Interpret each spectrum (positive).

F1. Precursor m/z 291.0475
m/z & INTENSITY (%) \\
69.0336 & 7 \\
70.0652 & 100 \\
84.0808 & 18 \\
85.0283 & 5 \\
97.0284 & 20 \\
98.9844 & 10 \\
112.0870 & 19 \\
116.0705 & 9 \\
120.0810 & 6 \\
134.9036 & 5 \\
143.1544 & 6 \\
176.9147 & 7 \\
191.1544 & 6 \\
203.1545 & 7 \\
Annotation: Small ions: 116.0705 C5H10NO2+, 112.0870 C5H10N3+, 97.0284 C5H5O2+, 85.0283 C4H5O2+, 84.0808 C5H10N+, 70.0652 C4H8N+, 69.0336 C4H5O+. RT 670 s.

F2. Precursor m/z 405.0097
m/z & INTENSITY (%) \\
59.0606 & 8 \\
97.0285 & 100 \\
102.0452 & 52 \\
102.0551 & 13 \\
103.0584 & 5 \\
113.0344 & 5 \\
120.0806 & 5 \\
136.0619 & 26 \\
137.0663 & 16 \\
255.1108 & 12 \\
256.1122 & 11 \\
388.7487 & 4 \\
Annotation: Assigned ions: 120.0806 C8H10N+, 102.0551 C4H8NO2+, 97.0285 C5H5O2+, 59.0606 C2H7N2+. Likely Uridine 5'-diphosphate, O=c1ccn(C2OC(COP(=O)(O)OP(=O)(O)O)C(O)C2O)c(=O)[nH]1 or a close isomer (C9H14N2O12P2, [M+H]+). RT 684 s.

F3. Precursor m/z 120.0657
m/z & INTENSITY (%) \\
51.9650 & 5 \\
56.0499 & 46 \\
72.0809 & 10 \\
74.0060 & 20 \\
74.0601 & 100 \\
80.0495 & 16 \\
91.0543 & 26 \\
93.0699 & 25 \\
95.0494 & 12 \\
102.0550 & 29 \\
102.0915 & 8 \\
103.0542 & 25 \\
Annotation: Losses from the precursor: H2O to 102.0550, CH2O2 to 74.0601, CH2O2 + H2O to 56.0499. Tentatively threonine, CC(O)C(N)C(=O)O or a related isomer (C4H9NO3, [M+H]+). RT 658 s.
Ranked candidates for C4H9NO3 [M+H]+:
- threonine, CC(O)C(N)C(=O)O: 0.37
- Homoserine, NC(CCO)C(=O)O: 0.05
- not listed: 0.58

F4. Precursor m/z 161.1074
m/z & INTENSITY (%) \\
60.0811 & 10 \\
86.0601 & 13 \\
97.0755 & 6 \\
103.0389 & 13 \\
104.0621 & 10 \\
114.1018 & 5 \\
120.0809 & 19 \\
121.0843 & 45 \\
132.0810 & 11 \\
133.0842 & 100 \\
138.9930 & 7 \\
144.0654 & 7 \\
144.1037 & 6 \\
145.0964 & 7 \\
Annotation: Ion formula C10H13N2+; adduct and structure open. A better scan would help confirm this. Much of the strong signal is not assigned to this ion. RT 676 s.

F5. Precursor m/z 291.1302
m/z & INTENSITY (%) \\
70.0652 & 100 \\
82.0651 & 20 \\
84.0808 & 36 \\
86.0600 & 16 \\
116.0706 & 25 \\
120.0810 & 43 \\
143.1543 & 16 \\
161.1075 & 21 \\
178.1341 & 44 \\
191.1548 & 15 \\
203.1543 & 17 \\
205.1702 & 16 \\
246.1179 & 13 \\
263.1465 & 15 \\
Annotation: [M+H]+ of C10H18N4O6, probably Argininosuccinic acid, N=C(NCCCC(N)C(=O)O)NC(CC(=O)O)C(=O)O. A better scan would help confirm this. RT 688 s.
Ranked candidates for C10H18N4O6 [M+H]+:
- Argininosuccinic acid, N=C(NCCCC(N)C(=O)O)NC(CC(=O)O)C(=O)O: 0.90
- not listed: 0.10

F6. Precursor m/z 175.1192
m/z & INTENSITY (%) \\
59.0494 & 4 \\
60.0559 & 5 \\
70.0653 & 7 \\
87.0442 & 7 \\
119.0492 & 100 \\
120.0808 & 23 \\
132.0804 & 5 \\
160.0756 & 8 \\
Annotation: Ion formula C6H15N4O2+; adduct and structure open. A better scan would help confirm this. Much of the strong signal is not assigned to this ion. RT 695 s.

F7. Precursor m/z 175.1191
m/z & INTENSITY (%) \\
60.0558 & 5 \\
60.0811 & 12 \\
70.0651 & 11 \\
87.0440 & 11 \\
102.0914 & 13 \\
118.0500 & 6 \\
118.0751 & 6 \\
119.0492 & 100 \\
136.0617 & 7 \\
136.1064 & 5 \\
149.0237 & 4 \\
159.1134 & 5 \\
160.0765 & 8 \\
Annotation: Ion formula C6H15N4O2+; adduct and structure open. A better scan would help confirm this. Much of the strong signal is not assigned to this ion. RT 655 s.

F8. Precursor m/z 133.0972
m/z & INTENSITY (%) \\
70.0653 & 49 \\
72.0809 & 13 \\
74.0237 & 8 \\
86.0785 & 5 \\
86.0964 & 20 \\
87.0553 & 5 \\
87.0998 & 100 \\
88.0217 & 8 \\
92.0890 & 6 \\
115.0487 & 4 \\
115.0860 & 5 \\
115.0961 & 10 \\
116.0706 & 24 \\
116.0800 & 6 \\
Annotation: Losses from the precursor: NH3 to 116.0706. Fragments: 116.0706 C5H10NO2+, 115.0860 C5H11N2O+, 87.0553 C3H7N2O+, 74.0237 C2H4NO2+, 72.0809 C4H10N+, 70.0653 C4H8N+. C5H13N2O2+; most likely C5H12N2O2 as [M+H]+. No structure assigned. RT 680 s.

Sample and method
Organism: Mus musculus
MS platform: Q Exactive
Run details: method: Q Exactive; 13C6-glucose labelling; material: bone marrow-derived macrophages
Project: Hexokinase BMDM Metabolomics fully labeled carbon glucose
